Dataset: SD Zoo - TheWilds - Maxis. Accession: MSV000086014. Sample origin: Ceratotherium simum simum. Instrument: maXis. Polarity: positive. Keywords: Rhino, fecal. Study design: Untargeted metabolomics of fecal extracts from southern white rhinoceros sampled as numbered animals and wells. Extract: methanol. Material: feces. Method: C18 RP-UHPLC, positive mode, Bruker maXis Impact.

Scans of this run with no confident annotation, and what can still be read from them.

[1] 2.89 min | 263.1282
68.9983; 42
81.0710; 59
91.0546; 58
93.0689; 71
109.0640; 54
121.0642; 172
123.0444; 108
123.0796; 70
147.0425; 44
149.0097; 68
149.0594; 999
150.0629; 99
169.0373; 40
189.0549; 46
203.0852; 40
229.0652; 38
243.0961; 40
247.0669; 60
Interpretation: Likely formula C15H18O4 ([M+H]+, ion C15H19O4+). Confidence 0.87.
Assigned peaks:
- 91.0546 C7H7+ (C8H12O4 lost)
- 93.0689 C7H9+ (C8H10O4 lost)
- 109.0640 C7H9O+ (C8H10O3 lost)
- 121.0642 C8H9O+ (C7H10O3 lost)
- 123.0796 C8H11O+ (C7H8O3 lost)
- 149.0594 C9H9O2+ (C6H10O2 lost)
- 189.0549 C11H9O3+ (C4H10O lost)

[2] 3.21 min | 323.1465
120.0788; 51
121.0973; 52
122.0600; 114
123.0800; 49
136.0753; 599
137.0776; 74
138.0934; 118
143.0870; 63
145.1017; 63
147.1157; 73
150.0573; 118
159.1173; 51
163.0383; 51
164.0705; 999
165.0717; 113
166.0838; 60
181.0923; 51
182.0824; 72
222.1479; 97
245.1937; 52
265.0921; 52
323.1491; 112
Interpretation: Tentative formulas, best first: C13H19N6O4+ (score 0.15, explains 65%). Low-mass fragments fit 159.1173 C12H15+, 145.1017 C11H13+, 121.0973 C4H13N2O2+.

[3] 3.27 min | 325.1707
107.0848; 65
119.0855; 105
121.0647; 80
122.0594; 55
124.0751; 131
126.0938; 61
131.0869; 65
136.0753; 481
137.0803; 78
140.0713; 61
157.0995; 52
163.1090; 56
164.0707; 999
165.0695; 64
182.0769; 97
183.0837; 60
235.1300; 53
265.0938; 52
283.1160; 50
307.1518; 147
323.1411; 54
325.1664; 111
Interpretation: Low-mass fragments fit 140.0713 C7H10NO2+, 119.0855 C9H11+, 107.0848 C8H11+.

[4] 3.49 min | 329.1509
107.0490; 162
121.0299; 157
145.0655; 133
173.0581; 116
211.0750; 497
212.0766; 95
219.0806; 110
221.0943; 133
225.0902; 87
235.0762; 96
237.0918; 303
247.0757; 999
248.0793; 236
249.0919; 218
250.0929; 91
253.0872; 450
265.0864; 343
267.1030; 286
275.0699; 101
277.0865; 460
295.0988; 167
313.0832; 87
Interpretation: Likely metal adduct ion. Confidence 0.61.

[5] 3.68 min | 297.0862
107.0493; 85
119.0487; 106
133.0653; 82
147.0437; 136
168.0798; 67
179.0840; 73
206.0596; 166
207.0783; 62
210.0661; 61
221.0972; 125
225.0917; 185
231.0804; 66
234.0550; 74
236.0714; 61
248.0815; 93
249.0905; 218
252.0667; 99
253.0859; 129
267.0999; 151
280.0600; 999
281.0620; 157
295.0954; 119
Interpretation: Best ion formula, uncertain: C16H13N2O4+. A better scan would help confirm this. Confidence 0.77.
Assigned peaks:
- 107.0493 C7H7O+ (C9H6N2O3 lost)
- 119.0487 C8H7O+ (C8H6N2O3 lost)
- 133.0653 C9H9O+ (C7H4N2O3 lost)
- 147.0437 C9H7O2+ (C7H6N2O2 lost)
- 206.0596 C14H8NO+ (C2H5NO3 lost)
- 225.0917 C15H13O2+ (CN2O2 lost)
- 234.0550 C15H8NO2+ (CH5NO2 lost)
- 236.0714 C15H10NO2+ (CH3NO2 lost)
- 252.0667 C15H10NO3+ (CH3NO lost)
- 280.0600 C16H10NO4+ (NH3 lost)

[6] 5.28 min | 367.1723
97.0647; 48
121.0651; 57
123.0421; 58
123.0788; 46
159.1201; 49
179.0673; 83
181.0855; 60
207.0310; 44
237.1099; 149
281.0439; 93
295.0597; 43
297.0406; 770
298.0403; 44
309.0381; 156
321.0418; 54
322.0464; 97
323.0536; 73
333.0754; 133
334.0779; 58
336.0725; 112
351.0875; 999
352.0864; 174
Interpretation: Best ion formula, uncertain: C17H28NaO7+. The call may need more than this one scan. Some main peaks are unassigned, so the spectrum may be mixed.
